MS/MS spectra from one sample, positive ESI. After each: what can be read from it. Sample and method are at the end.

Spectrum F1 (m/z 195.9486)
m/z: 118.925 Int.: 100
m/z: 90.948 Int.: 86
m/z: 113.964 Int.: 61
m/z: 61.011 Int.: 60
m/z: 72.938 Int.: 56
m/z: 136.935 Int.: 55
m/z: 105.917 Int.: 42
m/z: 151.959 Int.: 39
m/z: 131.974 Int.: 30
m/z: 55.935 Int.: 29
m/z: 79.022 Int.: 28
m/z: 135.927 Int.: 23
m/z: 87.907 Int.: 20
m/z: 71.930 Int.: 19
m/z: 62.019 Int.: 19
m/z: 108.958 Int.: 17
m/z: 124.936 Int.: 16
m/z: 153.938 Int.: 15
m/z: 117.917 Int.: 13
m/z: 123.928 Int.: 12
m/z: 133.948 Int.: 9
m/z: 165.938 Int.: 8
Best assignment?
Likely inorganic or metal-containing ion. Confidence 0.80. tR 179 s.

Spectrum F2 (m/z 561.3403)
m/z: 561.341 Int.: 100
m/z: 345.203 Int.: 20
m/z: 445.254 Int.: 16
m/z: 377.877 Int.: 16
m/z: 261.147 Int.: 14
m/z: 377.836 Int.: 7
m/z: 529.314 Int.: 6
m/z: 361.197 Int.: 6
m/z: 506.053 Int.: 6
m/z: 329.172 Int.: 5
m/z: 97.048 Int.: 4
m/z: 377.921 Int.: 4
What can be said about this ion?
Ion formula probably C30H50NaO8+. This scan alone may not settle the call. tR 179 s.

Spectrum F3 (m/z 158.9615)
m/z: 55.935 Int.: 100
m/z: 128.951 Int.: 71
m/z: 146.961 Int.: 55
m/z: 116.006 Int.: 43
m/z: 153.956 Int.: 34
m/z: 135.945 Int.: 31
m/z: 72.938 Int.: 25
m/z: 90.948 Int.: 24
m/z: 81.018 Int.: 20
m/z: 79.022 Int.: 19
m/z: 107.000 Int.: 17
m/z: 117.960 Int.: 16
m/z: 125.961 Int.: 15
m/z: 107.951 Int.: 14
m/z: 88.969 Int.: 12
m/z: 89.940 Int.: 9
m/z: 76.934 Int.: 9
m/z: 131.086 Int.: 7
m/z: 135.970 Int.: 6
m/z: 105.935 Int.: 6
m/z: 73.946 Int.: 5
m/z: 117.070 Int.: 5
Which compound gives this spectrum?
Likely inorganic or metal-containing ion. Confidence 0.80. tR 178 s.

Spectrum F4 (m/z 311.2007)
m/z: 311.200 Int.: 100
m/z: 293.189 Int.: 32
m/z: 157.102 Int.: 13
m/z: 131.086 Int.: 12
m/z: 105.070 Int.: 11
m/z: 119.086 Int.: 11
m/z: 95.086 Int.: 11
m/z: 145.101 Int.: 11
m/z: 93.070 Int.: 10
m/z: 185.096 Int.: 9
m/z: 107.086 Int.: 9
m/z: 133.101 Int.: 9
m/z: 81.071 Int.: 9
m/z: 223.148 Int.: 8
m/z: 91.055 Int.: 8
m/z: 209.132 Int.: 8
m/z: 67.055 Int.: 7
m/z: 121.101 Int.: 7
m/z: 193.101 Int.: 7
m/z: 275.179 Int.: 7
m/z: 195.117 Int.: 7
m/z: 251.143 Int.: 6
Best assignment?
Composition C21H27O2+; not identified further. Confidence 1.00. tR 177 s.
Peak formulas, by exact mass: m/z 67.055 C5H7+; m/z 81.071 C6H9+; m/z 91.055 C7H7+; m/z 93.070 C7H9+; m/z 95.086 C7H11+; m/z 105.070 C8H9+; m/z 107.086 C8H11+; m/z 119.086 C9H11+; m/z 131.086 C10H11+; m/z 145.101 C11H13+; m/z 157.102 C12H13+; m/z 185.096 C13H13O+; m/z 193.101 C15H13+; m/z 209.132 C16H17+; m/z 223.148 C17H19+; m/z 311.200 precursor

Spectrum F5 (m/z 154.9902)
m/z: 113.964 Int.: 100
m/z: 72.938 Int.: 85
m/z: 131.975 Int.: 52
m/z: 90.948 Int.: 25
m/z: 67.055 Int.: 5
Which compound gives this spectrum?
Likely inorganic or metal-containing ion. Confidence 0.80. tR 176 s.

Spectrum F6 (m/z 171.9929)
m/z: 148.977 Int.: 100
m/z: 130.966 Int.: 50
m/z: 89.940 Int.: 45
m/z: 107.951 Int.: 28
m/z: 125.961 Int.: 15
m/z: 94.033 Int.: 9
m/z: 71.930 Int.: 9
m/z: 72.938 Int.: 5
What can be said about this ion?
Likely inorganic or metal-containing ion. Confidence 0.80. tR 178 s.

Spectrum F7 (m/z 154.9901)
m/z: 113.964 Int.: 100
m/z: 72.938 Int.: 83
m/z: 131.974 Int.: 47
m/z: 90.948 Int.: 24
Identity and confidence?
Likely inorganic or metal-containing ion. Confidence 0.80. tR 179 s.

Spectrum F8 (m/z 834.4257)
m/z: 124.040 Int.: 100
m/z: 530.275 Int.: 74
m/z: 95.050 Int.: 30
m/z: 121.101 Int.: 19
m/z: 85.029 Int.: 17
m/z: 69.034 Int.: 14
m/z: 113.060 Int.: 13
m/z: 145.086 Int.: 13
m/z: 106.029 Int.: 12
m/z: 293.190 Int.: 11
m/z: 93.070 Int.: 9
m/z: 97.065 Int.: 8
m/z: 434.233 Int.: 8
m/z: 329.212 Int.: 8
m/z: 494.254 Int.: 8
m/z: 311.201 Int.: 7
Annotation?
C43H64NO15+; most likely C43H63NO15 as [M+H]+. No structure assigned. Class: Steroids and steroid derivatives. Confidence 0.90. tR 179 s.
Possible structures for C43H63NO15 [M+H]+ (probability): COC1CC(OC2CCC3(C)C(=CCC4(O)C3CC(OC(=O)c3cccnc3)C3(C)C(O)(C(C)OC(C)=O)CCC43O)C2)OC(C)C1OC1OC(C)C(O)C(OC)C1O (in silico): 0.08; COC1CC(OC2CCC3(C)C(=CCC4(O)C3CC(OC(C)=O)C3(C)C(O)(C(C)OC(=O)c5cccnc5)CCC43O)C2)OC(C)C1OC1OC(C)C(O)C(OC)C1O (in silico): 0.06; none of these: 0.86
Peak formulas, by exact mass: m/z 69.034 C4H5O+; m/z 85.029 C4H5O2+; m/z 93.070 C7H9+; m/z 95.050 C6H7O+; m/z 97.065 C6H9O+; m/z 106.029 C6H4NO+; m/z 113.060 C6H9O2+; m/z 124.040 C6H6NO2+; m/z 145.086 C7H13O3+; m/z 293.190 C21H25O+; m/z 311.201 C21H27O2+; m/z 329.212 C21H29O3+; m/z 434.233 C27H32NO4+; m/z 494.254 C29H36NO6+; m/z 530.275 C29H40NO8+

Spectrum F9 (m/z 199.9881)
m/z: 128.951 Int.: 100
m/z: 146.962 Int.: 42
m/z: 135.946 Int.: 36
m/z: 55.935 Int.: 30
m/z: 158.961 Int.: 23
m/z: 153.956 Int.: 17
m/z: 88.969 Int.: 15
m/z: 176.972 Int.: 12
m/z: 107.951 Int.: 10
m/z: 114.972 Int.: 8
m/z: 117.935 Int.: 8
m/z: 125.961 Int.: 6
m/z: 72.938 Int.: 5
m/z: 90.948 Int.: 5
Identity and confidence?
Likely inorganic or metal-containing ion. Confidence 0.80. tR 180 s.

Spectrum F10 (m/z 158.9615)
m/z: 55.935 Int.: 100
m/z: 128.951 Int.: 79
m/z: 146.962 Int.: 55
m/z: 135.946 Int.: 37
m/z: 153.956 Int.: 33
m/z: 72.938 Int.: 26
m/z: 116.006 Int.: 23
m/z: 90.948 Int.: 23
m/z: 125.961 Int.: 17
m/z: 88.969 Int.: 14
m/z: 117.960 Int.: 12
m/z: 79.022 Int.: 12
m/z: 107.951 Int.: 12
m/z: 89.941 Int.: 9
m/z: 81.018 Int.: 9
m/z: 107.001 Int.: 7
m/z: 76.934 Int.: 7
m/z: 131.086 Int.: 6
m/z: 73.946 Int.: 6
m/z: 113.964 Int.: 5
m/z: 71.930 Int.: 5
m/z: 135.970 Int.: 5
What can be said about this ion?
Likely inorganic or metal-containing ion. Confidence 0.80. tR 180 s.

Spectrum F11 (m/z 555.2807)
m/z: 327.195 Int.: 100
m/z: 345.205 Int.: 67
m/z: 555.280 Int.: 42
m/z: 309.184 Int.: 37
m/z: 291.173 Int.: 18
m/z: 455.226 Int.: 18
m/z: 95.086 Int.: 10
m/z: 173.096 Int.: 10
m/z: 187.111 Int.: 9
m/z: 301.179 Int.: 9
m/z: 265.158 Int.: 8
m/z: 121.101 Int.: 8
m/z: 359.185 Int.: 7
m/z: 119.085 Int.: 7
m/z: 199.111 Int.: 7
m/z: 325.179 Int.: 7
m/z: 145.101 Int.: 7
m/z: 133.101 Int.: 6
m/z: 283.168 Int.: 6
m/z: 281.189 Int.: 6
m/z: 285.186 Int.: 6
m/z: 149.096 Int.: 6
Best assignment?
Ion formula probably C28H43O11+. Another ion of the same compound would help confirm this. tR 181 s.

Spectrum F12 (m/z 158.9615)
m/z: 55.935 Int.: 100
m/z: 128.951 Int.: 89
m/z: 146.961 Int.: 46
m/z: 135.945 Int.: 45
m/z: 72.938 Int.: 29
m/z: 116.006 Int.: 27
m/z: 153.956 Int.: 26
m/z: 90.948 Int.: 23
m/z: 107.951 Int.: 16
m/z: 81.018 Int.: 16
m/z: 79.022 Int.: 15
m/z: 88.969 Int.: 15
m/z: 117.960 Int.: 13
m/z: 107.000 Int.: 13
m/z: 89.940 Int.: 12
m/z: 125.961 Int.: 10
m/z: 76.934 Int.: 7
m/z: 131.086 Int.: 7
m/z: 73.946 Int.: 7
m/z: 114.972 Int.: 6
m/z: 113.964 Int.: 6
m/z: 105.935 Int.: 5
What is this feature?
Likely inorganic or metal-containing ion. Confidence 0.80. tR 175 s.

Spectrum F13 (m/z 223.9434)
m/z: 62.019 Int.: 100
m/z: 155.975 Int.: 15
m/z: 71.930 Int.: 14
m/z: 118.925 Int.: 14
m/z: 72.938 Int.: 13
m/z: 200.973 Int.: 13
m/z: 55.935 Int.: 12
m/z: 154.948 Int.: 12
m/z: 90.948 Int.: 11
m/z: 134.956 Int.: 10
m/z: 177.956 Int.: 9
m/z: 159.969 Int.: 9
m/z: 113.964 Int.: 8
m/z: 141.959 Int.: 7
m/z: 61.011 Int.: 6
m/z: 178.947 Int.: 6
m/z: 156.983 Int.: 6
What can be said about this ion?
Likely inorganic or metal-containing ion. Confidence 0.80. tR 179 s.

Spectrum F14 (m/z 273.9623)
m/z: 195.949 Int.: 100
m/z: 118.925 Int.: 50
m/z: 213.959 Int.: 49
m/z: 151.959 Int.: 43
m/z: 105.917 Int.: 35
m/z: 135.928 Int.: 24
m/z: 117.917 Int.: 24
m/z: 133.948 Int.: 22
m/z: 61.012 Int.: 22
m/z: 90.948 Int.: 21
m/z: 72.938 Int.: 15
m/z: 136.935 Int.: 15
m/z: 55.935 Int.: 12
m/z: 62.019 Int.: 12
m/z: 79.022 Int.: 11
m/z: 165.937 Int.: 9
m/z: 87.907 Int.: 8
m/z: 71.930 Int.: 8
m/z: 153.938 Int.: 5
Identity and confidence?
Likely inorganic or metal-containing ion. Confidence 0.80. tR 178 s.

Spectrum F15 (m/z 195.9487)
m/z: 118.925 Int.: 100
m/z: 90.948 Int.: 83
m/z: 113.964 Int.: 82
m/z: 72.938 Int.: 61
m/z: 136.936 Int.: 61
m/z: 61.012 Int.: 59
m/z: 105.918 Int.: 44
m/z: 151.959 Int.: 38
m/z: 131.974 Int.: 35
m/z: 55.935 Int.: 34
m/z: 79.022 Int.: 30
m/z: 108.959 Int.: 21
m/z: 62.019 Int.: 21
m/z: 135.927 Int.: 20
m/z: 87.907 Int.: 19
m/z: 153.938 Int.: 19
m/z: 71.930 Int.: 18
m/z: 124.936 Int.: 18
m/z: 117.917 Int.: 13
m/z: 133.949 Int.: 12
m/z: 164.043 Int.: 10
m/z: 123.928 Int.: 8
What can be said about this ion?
Likely inorganic or metal-containing ion. Confidence 0.80. tR 176 s.

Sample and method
Organism: Marsdenia verrucosa
Acquired on: Q Exactive
Preparation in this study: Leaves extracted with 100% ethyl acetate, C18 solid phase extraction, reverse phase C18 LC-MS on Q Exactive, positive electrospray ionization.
Run details: method: Q Exactive, reverse phase C18, ESI positive; material: leaves; extract: ethyl acetate (100%)
Title: sdiv ecometabolomics toydataset
Keywords: ecometabolomics
